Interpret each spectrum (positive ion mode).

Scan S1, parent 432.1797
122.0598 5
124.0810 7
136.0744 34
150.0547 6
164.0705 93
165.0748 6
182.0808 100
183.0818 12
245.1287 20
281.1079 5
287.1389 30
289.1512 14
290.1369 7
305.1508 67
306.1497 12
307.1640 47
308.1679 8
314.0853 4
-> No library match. Tentative formulas, best first: C18H30N3O7S+ (97% of fragment height). Eluted at 146 s.

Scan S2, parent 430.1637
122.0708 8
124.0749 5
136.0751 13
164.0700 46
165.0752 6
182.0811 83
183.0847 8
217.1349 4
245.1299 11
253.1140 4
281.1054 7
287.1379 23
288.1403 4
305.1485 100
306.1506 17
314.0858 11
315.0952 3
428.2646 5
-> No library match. Tentative formulas, best first: C18H28N3O7S+ (97% of fragment height). Eluted at 150 s.

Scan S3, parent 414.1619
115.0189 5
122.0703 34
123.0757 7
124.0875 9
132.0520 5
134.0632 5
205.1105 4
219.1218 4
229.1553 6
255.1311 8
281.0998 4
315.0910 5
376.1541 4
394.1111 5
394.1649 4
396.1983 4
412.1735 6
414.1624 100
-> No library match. No formula scored well. Small ions: 122.0703 C6H8N3+. Eluted at 150 s.

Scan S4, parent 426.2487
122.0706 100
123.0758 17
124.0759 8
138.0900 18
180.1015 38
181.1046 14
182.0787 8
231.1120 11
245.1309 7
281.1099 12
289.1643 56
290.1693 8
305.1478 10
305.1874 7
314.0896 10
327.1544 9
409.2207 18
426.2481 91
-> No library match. No formula scored well. Neutral losses: NH3 to 409.2207. Small ions: 124.0759 C7H10NO+, 122.0706 C6H8N3+. Eluted at 151 s.

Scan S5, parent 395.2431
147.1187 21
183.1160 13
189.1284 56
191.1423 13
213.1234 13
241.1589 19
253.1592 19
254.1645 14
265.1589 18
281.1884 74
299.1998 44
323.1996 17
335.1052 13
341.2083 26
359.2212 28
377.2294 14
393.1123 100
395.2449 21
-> Ion formula probably C22H35O6+. Eluted at 157 s.

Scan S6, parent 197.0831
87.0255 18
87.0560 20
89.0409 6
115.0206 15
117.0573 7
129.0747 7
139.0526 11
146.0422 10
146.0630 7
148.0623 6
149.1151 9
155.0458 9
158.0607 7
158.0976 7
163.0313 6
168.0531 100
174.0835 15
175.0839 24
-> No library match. No formula scored well. Eluted at 158 s.

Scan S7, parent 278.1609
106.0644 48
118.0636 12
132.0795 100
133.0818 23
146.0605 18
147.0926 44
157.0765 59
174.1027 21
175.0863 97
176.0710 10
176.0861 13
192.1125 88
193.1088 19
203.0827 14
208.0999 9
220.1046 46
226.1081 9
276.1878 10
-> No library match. No formula scored well. Small ions: 106.0644 C7H8N+. Eluted at 158 s.

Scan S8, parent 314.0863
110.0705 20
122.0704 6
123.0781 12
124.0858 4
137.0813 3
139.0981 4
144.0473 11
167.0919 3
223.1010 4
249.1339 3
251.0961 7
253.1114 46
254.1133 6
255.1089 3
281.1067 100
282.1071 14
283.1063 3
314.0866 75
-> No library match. No formula scored well. Small ions: 122.0704 C6H8N3+, 110.0705 C5H8N3+. Eluted at 160 s.

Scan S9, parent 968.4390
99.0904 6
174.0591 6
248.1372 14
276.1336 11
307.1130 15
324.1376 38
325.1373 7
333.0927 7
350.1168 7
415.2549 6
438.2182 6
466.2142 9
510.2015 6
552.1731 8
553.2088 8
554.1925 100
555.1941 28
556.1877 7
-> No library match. No formula scored well. Small ions: 99.0904 C5H11N2+. Eluted at 170 s.

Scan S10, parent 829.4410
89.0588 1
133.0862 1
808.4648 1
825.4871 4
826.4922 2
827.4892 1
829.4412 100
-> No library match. No formula scored well. Small ions: 133.0862 C6H13O3+, 89.0588 C4H9O2+. Eluted at 201 s.

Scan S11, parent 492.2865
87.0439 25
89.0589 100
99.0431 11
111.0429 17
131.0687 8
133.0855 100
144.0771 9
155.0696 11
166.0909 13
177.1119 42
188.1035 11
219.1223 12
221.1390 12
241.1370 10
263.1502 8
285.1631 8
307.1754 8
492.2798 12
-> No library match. No formula scored well. Small ions: 89.0589 C4H9O2+, 87.0439 C4H7O2+. Eluted at 213 s.

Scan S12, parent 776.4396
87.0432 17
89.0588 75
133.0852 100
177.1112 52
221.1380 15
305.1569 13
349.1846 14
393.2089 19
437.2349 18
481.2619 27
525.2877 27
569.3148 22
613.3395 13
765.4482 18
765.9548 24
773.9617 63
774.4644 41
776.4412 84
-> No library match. No formula scored well. Small ions: 89.0588 C4H9O2+, 87.0432 C4H7O2+. Eluted at 225 s.

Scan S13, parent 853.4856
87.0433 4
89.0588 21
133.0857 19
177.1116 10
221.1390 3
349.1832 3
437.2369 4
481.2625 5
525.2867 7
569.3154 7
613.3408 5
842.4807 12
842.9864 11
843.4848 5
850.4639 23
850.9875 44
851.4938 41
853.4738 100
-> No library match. No formula scored well. Small ions: 89.0588 C4H9O2+, 87.0433 C4H7O2+. Eluted at 229 s.

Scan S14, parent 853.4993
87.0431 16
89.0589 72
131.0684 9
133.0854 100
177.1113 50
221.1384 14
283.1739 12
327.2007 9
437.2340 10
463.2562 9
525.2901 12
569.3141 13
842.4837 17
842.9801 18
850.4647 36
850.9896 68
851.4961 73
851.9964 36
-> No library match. No formula scored well. Small ions: 89.0589 C4H9O2+, 87.0431 C4H7O2+. Eluted at 230 s.

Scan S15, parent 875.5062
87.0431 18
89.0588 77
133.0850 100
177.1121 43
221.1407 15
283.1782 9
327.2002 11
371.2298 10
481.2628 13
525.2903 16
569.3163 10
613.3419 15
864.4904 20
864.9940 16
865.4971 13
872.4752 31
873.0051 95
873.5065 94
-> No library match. No formula scored well. Small ions: 89.0588 C4H9O2+, 87.0431 C4H7O2+. Eluted at 231 s.

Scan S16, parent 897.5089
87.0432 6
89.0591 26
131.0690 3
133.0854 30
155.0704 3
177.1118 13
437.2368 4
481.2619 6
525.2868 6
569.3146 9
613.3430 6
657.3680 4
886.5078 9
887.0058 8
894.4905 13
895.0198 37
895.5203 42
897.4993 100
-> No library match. No formula scored well. Small ions: 155.0704 C8H11O3+, 89.0591 C4H9O2+, 87.0432 C4H7O2+. Eluted at 232 s.

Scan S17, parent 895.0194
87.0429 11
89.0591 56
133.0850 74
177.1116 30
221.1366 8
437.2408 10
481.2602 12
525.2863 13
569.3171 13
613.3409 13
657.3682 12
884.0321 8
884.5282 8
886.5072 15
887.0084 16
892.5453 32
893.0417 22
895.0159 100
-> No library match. No formula scored well. Small ions: 89.0591 C4H9O2+, 87.0429 C4H7O2+. Eluted at 232 s.

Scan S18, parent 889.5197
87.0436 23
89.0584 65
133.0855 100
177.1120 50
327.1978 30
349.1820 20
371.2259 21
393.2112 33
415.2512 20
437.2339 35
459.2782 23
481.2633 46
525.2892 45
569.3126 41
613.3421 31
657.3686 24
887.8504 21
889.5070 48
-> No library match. No formula scored well. Small ions: 87.0436 C4H7O2+. Eluted at 239 s.

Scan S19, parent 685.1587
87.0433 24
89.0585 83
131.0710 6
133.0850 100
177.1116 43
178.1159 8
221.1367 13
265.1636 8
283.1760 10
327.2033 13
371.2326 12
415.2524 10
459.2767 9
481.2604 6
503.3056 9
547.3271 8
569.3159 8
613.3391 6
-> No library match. No formula scored well. Small ions: 89.0585 C4H9O2+, 87.0433 C4H7O2+. Eluted at 241 s.

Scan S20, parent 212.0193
124.0204 1
135.0154 1
136.0207 1
165.9782 5 C7H4NS2+ loss of C2H6O
167.9926 33 C7H6NS2+ loss of C2H4O
168.9949 3
169.9898 1
194.0086 17 C9H8NS2+ loss of H2O
195.0106 1
212.0192 100 C9H10NOS2+ precursor
-> [M+H]+ of C9H9NOS2, probably 2-(1,3-benzothiazol-2-ylsulfanyl)ethanol, OCCSc1nc2ccccc2s1. Estimated probability 0.73. Eluted at 242 s.
Candidates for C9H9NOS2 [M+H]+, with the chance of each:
2-(1,3-benzothiazol-2-ylsulfanyl)ethanol, OCCSc1nc2ccccc2s1 (0.73)
1-(1,3-benzothiazol-2-ylsulfanyl)ethanol, CC(O)Sc1nc2ccccc2s1 (0.03)
2-(2,1-benzothiazol-3-ylsulfanyl)ethanol, OCCSc1snc2ccccc12 (0.03)
something else (0.21)

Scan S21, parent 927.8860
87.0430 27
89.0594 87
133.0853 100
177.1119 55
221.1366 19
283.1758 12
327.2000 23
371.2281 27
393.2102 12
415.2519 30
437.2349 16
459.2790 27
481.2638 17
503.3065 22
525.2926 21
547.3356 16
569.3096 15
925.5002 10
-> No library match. No formula scored well. Small ions: 89.0594 C4H9O2+, 87.0430 C4H7O2+. Eluted at 242 s.

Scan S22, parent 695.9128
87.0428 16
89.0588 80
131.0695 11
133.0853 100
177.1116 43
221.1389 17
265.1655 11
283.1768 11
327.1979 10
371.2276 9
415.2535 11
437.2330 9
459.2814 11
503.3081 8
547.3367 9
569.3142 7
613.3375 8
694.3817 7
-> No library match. No formula scored well. Small ions: 89.0588 C4H9O2+, 87.0428 C4H7O2+. Eluted at 242 s.

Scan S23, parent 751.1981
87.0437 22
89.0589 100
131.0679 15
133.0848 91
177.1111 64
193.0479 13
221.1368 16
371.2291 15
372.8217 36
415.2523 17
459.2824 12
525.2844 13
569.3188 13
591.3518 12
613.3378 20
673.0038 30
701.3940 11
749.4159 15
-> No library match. No formula scored well. Small ions: 89.0589 C4H9O2+, 87.0437 C4H7O2+. Eluted at 246 s.

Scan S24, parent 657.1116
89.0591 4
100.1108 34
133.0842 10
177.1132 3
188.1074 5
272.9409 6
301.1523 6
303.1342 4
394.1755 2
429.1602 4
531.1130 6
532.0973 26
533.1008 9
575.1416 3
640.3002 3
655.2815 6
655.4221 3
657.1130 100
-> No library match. No formula scored well. Small ions: 100.1108 C6H14N+, 89.0591 C4H9O2+. Eluted at 246 s.

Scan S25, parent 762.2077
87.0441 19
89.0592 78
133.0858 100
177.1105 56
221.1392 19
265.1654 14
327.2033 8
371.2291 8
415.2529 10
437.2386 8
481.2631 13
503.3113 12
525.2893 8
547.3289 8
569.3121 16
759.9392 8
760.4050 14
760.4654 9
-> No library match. No formula scored well. Small ions: 89.0592 C4H9O2+, 87.0441 C4H7O2+. Eluted at 246 s.

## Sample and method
Organism or sample type: Homo sapiens
Acquired on: maXis impact HD
Study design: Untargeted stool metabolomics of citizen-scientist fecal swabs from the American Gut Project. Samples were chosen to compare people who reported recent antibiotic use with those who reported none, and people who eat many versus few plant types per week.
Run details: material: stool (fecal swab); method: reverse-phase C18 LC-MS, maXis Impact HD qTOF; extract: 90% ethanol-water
Title: American Gut Phase 1 - Metabolomics
